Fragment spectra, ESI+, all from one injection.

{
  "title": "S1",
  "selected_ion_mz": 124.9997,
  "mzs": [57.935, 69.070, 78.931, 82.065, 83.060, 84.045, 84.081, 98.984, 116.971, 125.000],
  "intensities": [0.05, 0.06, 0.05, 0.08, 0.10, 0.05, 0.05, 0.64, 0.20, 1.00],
  "ann": ["", "", "", "", "", "", "", "H4O4P+ (C2H2 lost)", "", "C2H6O4P+ (precursor)"]
}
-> Likely formula C2H5O4P ([M+H]+, ion C2H6O4P+). A better scan would help confirm this. tR 860 s.

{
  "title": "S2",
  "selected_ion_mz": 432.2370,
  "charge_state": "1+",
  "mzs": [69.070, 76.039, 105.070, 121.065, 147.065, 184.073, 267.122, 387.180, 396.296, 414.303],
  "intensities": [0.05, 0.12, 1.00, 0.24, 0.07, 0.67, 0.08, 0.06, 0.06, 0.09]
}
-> Formula candidates: C24H34NO6+ 0.61. Under C24H34NO6+: fragment formulas: 387.180 C22H27O6+, 267.122 C14H19O5+, 147.065 C6H11O4+, 121.065 C8H9O+, 105.070 C8H9+, 69.070 C5H9+. tR 834 s.

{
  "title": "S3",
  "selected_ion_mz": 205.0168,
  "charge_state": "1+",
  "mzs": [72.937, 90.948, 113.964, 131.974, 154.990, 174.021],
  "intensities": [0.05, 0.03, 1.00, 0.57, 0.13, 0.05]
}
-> Reads as inorganic or metal-containing ion. tR 854 s.

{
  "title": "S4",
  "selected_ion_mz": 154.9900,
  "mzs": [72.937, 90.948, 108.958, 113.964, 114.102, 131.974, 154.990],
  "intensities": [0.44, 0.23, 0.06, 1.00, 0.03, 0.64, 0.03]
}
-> Reads as inorganic or metal-containing ion. tR 857 s.

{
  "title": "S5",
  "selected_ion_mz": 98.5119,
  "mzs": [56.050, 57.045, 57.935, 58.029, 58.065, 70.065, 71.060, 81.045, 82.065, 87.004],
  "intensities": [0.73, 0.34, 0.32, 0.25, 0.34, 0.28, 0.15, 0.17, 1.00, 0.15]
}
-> Unassigned. tR 865 s.

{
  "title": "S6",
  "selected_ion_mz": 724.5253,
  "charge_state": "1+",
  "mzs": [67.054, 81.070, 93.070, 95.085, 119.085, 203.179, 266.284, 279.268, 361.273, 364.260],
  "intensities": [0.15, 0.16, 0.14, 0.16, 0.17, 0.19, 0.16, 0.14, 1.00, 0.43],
  "ann": ["C5H7+", "C6H9+", "C7H9+", "C7H11+", "C9H11+", "C15H23+", "C18H36N+", "C19H35O+", "C23H37O3+", "C18H39NO4P+"]
}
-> A weak lead: PE O-36:5, C41H74NO7P, [M+H]+. tR 859 s.

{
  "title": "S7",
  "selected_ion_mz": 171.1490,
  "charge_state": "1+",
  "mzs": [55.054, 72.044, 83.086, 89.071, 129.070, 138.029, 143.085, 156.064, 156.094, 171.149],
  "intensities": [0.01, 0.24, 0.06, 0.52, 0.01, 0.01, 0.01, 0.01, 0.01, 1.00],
  "ann": ["", "C3H6NO+ (C6H13N lost)", "C6H11+ (C3H8N2O lost)", "C3H9N2O+ (C6H10 lost)", "", "", "", "", "", "C9H19N2O+ (precursor)"]
}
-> Likely formula C9H18N2O ([M+H]+, ion C9H19N2O+). tR 821 s.
Chance of each structure for C9H18N2O [M+H]+: 3-Cyclohexyl-1,1-dimethylurea, CN(C)C(=O)NC1CCCCC1, p=0.28; not listed, p=0.72

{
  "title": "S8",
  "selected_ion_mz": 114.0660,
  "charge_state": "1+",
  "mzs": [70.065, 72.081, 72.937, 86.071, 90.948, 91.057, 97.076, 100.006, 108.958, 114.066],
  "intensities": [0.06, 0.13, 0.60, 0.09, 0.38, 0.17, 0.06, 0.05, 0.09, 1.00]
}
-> Ion formula probably C4H8N3O+. The call may need more than this one scan. tR 852 s.

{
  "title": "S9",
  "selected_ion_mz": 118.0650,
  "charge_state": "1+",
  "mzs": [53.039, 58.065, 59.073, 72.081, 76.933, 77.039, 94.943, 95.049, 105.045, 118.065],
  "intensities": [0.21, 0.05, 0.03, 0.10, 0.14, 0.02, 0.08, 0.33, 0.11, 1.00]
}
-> Ion formula C8H8N+; adduct and structure open. tR 818 s.

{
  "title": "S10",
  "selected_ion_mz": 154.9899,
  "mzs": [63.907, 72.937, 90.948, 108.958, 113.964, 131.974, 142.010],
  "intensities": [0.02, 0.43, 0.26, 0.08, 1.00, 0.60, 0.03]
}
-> Reads as inorganic or metal-containing ion. tR 865 s.

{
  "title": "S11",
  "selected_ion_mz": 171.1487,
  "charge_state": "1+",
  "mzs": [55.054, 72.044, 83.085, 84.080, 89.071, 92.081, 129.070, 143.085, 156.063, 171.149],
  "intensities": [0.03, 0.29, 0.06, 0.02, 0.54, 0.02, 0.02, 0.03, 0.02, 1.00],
  "ann": ["C4H7+", "C3H6NO+ (C6H13N lost)", "C6H11+ (C3H8N2O lost)", "", "C3H9N2O+ (C6H10 lost)", "", "", "", "", "C9H19N2O+ (precursor)"]
}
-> Likely formula C9H18N2O ([M+H]+, ion C9H19N2O+). tR 830 s.
Chance of each structure for C9H18N2O [M+H]+: 3-Cyclohexyl-1,1-dimethylurea, CN(C)C(=O)NC1CCCCC1, p=0.28; not listed, p=0.72

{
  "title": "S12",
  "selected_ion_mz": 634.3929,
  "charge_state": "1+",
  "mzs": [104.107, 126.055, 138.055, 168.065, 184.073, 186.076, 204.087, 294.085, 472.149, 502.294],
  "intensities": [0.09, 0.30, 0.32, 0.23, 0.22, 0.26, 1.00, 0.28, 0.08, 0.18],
  "ann": ["C5H14NO+", "C6H8NO2+", "C7H8NO2+", "C8H10NO3+", "C9H12O4+•", "C8H12NO4+", "C8H14NO5+", "", "", "C32H40NO4+"]
}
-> Ion formula probably C35H56NO9+. tR 834 s.
Chance of each structure for C35H55NO9 [M+H]+: CC(=O)NC1C(OC2CCC3(C)C(CCC4C3CC(=O)C3(C)C4CC4OC5(CCC(C)CO5)C(C)C43)C2)OC(CO)C(O)C1O, p=0.12; CC(=O)NC1C(OC2CCC3(C)C(=CCC4C3CCC3(C)C4CC4OC5(CCC(C)CO5)C(C)C43O)C2)OC(CO)C(O)C1O (in silico), p=0.06; not listed, p=0.82

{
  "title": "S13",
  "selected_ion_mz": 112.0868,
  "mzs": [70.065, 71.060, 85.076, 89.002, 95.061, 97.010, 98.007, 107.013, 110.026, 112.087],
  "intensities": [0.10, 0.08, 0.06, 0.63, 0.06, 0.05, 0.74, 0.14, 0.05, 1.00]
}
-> Likely formula C5H9N3 ([M+H]+, ion C5H10N3+). Some main peaks are unassigned, so the spectrum may be mixed. tR 849 s.

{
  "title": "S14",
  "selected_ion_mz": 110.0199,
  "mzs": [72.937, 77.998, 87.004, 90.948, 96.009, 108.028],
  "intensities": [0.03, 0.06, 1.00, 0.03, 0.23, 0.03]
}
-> Probably not a sample metabolite as such: magnesium adduct ion, MgC2H4N3O+. tR 856 s.

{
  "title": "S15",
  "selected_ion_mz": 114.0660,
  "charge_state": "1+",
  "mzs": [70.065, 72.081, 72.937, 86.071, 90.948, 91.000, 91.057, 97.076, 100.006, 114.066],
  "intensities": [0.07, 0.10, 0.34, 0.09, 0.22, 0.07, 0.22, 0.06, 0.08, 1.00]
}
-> Ion formula C4H8N3O+; adduct and structure open. A better scan would help confirm this. tR 864 s.

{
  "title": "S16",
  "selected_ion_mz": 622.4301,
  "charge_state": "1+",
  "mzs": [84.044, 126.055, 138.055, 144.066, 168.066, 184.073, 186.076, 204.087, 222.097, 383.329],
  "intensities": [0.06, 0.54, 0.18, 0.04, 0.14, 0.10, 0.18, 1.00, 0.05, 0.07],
  "ann": ["C4H6NO+", "C6H8NO2+", "C7H8NO2+", "C6H10NO3+", "C8H10NO3+", "", "C8H12NO4+", "C8H14NO5+", "C8H16NO6+", "C27H43O+"]
}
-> Likely formula C35H59NO8 ([M+H]+, ion C35H60NO8+). tR 825 s.

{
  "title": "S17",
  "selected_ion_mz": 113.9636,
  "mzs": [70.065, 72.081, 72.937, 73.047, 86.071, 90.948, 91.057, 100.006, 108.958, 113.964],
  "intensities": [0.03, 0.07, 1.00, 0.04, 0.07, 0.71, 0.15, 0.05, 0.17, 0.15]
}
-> Probably not a sample metabolite as such: iron adduct ion, FeC2H4NO+. tR 843 s.

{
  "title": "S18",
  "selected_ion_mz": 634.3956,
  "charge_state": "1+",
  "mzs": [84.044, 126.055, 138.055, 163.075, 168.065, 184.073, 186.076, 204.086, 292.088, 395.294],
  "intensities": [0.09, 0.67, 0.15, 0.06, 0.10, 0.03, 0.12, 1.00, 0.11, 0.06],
  "ann": ["C4H6NO+", "C6H8NO2+", "C7H8NO2+", "C10H11O2+", "C8H10NO3+", "", "C8H12NO4+", "C8H14NO5+", "C22H12O+•", "C27H39O2+"]
}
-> Ion formula probably C35H56NO9+. tR 814 s.
Chance of each structure for C35H55NO9 [M+H]+: CC(=O)NC1C(OC2CCC3(C)C(CCC4C3CC(=O)C3(C)C4CC4OC5(CCC(C)CO5)C(C)C43)C2)OC(CO)C(O)C1O, p=0.12; CC(=O)NC1C(OC2CCC3(C)C(=CCC4C3CCC3(C)C4CC4OC5(CCC(C)CO5)C(C)C43O)C2)OC(CO)C(O)C1O (in silico), p=0.06; not listed, p=0.82

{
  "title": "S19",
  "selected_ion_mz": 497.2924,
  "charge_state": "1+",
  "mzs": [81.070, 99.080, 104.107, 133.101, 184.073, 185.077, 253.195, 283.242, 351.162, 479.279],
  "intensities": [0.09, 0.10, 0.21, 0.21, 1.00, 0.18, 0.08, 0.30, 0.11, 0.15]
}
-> By mass alone: 133.101 C10H13+, 104.107 C5H14NO+, 99.080 C6H11O+, 81.070 C6H9+. Possible markers: 104.107 (choline). tR 827 s.

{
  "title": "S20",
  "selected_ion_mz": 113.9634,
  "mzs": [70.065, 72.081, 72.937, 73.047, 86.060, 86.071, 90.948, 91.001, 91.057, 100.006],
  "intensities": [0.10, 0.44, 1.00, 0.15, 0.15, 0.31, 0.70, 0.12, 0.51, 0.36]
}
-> Probably not a sample metabolite as such: iron adduct ion, FeC2H4NO+. A better scan would help confirm this. tR 861 s.

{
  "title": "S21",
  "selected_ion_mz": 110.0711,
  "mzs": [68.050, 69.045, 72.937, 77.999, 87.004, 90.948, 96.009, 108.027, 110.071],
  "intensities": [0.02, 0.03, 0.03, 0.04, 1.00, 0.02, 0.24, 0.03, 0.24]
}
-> Ion formula probably C5H8N3+. A better scan would help confirm this. Some main peaks are unassigned, so the spectrum may be mixed. tR 859 s.

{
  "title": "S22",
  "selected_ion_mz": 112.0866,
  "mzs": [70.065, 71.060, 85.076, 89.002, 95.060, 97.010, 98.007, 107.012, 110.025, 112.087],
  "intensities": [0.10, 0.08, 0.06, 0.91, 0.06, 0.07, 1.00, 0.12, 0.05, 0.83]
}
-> Likely formula C5H9N3 ([M+H]+, ion C5H10N3+). Some main peaks are unassigned, so the spectrum may be mixed. tR 866 s.

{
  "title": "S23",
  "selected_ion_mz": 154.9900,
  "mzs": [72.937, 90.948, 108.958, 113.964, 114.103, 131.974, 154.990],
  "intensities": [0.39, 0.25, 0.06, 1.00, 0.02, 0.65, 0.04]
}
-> Reads as inorganic or metal-containing ion. tR 850 s.

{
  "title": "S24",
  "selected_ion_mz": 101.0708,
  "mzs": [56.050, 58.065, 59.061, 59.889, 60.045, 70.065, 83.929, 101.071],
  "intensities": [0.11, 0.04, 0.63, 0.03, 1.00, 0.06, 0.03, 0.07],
  "ann": ["C3H6N+ (CH3NO lost)", "C3H8N+ (HNCO lost)", "C2H7N2+ (C2H2O lost)", "", "C2H6NO+ (C2H3N lost)", "", "", "C4H9N2O+ (precursor)"]
}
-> Ion formula probably C4H9N2O+. tR 863 s.

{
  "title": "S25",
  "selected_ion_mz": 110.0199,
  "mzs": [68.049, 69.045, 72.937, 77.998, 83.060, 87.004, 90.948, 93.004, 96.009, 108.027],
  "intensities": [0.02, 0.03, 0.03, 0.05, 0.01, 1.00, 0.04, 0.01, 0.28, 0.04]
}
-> Probably not a sample metabolite as such: magnesium adduct ion, MgC2H4N3O+. tR 863 s.

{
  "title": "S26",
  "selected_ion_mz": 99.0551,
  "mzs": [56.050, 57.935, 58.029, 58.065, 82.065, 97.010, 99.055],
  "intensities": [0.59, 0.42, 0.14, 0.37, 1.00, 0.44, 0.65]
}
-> Likely formula C4H6N2O ([M+H]+, ion C4H7N2O+). tR 863 s.

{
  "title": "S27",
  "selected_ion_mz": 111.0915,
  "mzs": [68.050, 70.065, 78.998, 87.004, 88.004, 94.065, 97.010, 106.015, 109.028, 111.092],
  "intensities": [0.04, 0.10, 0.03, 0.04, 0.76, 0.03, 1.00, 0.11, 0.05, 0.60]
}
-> Ion formula C6H11N2+; adduct and structure open. A better scan would help confirm this. Some main peaks are unassigned, so the spectrum may be mixed. tR 851 s.

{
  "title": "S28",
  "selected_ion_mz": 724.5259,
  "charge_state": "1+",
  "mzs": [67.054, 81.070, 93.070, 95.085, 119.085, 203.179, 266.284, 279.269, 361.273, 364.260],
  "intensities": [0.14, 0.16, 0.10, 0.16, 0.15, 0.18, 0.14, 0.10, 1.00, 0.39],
  "ann": ["C5H7+", "C6H9+", "C7H9+", "C7H11+", "C9H11+", "C15H23+", "C18H36N+", "C19H35O+", "C23H37O3+", "C18H39NO4P+"]
}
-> A weak lead: PE O-36:5, C41H74NO7P, [M+H]+. tR 853 s.

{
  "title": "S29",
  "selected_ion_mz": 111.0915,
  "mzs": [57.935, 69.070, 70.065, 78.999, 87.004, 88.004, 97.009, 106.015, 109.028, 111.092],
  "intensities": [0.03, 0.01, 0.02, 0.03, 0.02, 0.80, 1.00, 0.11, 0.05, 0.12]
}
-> Ion formula C6H11N2+; adduct and structure open. A better scan would help confirm this. Some main peaks are unassigned, so the spectrum may be mixed. tR 865 s.

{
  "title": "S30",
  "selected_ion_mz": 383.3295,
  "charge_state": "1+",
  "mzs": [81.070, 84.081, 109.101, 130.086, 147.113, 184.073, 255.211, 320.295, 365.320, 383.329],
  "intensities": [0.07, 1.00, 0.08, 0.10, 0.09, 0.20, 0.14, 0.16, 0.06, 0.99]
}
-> By mass alone: 147.113 C6H15N2O2+, 130.086 C6H12NO2+, 109.101 C8H13+, 84.081 C5H10N+, 81.070 C6H9+. Possible markers: 84.081 (lysine or pipecolate immonium). tR 825 s.

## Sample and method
Organism or sample type: Homo sapiens
Preparation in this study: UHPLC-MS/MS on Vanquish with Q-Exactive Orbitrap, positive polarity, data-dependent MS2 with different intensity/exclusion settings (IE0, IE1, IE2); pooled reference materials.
Method: LC-MS/MS positive, data-dependent MS2 setting IE0
Material: meconium
Data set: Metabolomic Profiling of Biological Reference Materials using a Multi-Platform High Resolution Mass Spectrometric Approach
Tags: Metabolomics, Biofluid
Repository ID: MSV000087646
